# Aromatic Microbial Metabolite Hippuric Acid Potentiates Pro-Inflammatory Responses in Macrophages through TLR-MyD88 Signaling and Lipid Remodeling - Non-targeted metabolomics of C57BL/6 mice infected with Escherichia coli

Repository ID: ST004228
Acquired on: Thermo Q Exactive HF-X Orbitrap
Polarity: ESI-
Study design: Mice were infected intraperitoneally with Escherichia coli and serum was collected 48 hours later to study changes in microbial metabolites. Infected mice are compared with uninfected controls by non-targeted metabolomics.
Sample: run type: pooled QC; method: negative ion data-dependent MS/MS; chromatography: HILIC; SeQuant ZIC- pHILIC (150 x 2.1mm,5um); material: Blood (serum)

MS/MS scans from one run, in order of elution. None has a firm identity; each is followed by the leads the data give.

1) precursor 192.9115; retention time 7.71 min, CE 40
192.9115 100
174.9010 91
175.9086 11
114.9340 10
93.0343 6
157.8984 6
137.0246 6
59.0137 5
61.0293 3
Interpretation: Likely inorganic or metal-containing ion.

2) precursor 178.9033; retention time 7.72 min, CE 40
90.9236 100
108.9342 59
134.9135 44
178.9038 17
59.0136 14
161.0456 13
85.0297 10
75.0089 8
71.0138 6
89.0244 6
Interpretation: Likely inorganic or metal-containing ion.

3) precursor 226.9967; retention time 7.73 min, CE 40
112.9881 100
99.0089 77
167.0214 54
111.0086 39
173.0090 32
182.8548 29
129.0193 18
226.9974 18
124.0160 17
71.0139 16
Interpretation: Likely formula C6H9ClO7 ([M-H]-, ion C6H8ClO7-). A better scan would help confirm this. The spectrum may be mixed.
Ranked candidates: O=C1OC(C(O)CO)C2(O)OC12O as [M+Cl]- (6%); 5-[(1S)-1,2-dihydroxyethyl]-4-hydroperoxyoxolane-2,3-dione, O=C1OC(C(O)CO)C(OO)C1=O as [M+Cl]- (5%); 5-[(1S)-1,2-dihydroxyethyl]-3,3-dihydroxyoxolane-2,4-dione, O=C1OC(C(O)CO)C(=O)C1(O)O as [M+Cl]- (5%); O=C(O)C(O)C(O)C(Cl)C(O)C(=O)O as [M-H]- (in silico) (3%); other (81%)
Peaks: m/z 71.0139 C3H3O2-; m/z 99.0089 C4H3O3-; m/z 111.0086 C5H3O3-; m/z 112.9881 C4HO4-; m/z 124.0160 C6H4O3-•; m/z 129.0193 C5H5O4-; m/z 173.0090 C6H5O6-; m/z 226.9974 precursor

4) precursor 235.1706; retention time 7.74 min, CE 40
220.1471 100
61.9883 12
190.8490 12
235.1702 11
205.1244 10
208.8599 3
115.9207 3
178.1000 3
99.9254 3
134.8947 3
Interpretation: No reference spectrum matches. Ranked ion formulas (unconfirmed): C15H23O2-, score 0.59.

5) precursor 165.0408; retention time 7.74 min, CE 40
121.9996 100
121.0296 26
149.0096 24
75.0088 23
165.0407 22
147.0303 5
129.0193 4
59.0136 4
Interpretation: Ion formula C5H9O6-; adduct and structure open. The spectrum may be mixed.

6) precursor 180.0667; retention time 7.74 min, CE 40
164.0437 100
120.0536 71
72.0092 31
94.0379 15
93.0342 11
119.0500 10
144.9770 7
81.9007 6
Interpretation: Ion formula C9H10NO3-; adduct and structure open. Some main peaks are unassigned, so the spectrum may be mixed.

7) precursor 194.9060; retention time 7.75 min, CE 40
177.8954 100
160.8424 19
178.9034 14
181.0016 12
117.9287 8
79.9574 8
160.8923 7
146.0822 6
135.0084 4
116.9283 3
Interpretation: Likely inorganic or metal-containing ion.

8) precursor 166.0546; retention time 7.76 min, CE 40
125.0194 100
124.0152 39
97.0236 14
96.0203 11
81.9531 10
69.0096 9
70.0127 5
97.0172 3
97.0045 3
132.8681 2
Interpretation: Ion formula probably C5H12NO3S-. A better scan would help confirm this. Some main peaks are unassigned, so the spectrum may be mixed.

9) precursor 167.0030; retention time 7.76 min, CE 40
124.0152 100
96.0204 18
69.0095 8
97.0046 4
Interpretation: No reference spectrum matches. Formula: undetermined. The spectrum may be mixed.

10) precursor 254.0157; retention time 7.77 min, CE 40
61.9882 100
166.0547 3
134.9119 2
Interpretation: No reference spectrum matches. Ranked ion formulas (unconfirmed): C7H12NO5S2-, score 0.37.

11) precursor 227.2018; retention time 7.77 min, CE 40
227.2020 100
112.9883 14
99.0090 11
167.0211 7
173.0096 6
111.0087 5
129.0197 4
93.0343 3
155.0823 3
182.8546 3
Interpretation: Likely formula C14H28O2 ([M-H]-, ion C14H27O2-). The spectrum may be mixed.

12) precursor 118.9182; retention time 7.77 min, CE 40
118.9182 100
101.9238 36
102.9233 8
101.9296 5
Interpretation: Likely inorganic or metal-containing ion. The spectrum may be mixed.

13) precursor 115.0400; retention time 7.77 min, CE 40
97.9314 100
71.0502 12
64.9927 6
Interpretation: Ion formula probably C5H7O3-. The spectrum may be mixed.

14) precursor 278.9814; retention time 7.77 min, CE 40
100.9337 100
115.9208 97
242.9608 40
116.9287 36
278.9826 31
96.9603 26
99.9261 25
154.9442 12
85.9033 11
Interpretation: Likely inorganic or metal-containing ion.

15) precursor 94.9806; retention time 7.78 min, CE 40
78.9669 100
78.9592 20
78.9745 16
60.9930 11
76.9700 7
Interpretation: Likely inorganic or metal-containing ion.

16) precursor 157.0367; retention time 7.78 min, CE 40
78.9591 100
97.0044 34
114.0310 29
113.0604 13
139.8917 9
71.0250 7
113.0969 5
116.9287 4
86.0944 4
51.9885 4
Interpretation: Ion formula C4H5N4O3-; adduct and structure open. The spectrum may be mixed.

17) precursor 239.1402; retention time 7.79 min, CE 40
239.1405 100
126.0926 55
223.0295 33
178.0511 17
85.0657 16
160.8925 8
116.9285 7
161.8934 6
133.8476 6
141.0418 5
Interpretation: Ion formula probably C12H19N2O3-.

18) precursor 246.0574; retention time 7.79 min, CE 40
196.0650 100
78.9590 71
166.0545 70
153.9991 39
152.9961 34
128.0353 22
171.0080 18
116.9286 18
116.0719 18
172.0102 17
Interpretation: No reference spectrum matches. Ranked ion formulas (unconfirmed): C6H17NO5PS-, score 0.12.

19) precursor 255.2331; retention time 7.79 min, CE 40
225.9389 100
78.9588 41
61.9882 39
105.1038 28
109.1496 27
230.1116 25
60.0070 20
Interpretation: Ion formula probably C16H31O2-. Some main peaks are unassigned, so the spectrum may be mixed.

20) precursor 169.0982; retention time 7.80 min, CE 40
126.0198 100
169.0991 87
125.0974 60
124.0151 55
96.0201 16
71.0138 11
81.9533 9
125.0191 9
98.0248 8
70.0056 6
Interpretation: Ion formula probably C8H13N2O2-. A better scan would help confirm this. The spectrum may be mixed.

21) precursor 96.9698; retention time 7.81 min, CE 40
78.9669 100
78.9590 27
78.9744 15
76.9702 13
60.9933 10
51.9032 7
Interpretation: Likely inorganic or metal-containing ion.

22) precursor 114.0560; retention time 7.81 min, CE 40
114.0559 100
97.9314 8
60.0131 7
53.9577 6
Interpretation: Ion formula probably C5H8NO2-.

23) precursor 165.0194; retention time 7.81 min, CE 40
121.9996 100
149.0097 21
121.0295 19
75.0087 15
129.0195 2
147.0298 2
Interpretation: Likely formula C8H6O4 ([M-H]-, ion C8H5O4-). The spectrum may be mixed.

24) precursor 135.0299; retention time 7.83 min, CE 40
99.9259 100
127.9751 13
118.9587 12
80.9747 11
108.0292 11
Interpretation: Ion formula probably C4H7O5-. The spectrum may be mixed.

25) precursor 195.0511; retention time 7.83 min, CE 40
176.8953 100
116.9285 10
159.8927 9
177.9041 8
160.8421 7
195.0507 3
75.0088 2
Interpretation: Ion formula probably C6H11O7-. Some main peaks are unassigned, so the spectrum may be mixed. The spectrum may be mixed.

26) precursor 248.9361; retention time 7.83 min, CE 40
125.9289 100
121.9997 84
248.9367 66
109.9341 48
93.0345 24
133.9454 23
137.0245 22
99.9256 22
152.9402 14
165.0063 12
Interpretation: Likely inorganic or metal-containing ion.

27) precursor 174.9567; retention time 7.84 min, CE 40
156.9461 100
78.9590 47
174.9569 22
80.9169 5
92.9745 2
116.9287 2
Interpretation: Likely Medronic acid, O=P(O)(O)CP(=O)(O)O (CH6O6P2, [M-H]-). Class: Organic phosphonic acids and derivatives.
Ranked candidates for CH6O6P2 [M-H]-: Medronic acid, O=P(O)(O)CP(=O)(O)O (79%); [hydroxy(hydroxymethyl)phosphoryl]phosphonic acid, O=P(O)(O)P(=O)(O)CO (5%); other (16%)
Peaks: m/z 78.9590 O3P- metaphosphate; m/z 156.9461 CH3O5P2-; m/z 174.9569 precursor

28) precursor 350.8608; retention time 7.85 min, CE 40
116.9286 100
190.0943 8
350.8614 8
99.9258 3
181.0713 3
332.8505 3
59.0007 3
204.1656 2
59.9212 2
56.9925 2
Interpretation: Likely inorganic or metal-containing ion.

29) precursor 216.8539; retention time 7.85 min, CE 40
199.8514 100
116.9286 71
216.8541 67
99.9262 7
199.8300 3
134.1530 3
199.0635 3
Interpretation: Likely inorganic or metal-containing ion.

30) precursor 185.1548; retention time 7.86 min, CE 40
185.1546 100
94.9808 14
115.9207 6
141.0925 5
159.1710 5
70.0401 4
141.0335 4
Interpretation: Likely formula C11H22O2 ([M-H]-, ion C11H21O2-).

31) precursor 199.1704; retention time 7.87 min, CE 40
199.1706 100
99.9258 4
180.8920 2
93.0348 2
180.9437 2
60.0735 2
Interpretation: Ion formula probably C12H23O2-.

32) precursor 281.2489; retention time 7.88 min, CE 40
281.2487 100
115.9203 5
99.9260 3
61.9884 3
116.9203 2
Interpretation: Ion formula probably C18H33O2-.

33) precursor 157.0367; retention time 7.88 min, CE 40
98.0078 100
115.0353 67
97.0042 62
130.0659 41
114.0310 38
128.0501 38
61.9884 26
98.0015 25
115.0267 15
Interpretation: Ion formula C4H5N4O3-; adduct and structure open. A better scan would help confirm this. Some main peaks are unassigned, so the spectrum may be mixed.

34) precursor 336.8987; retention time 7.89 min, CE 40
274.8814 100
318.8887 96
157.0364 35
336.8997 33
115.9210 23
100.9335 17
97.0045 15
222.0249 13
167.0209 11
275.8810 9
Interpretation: Likely inorganic or metal-containing ion.
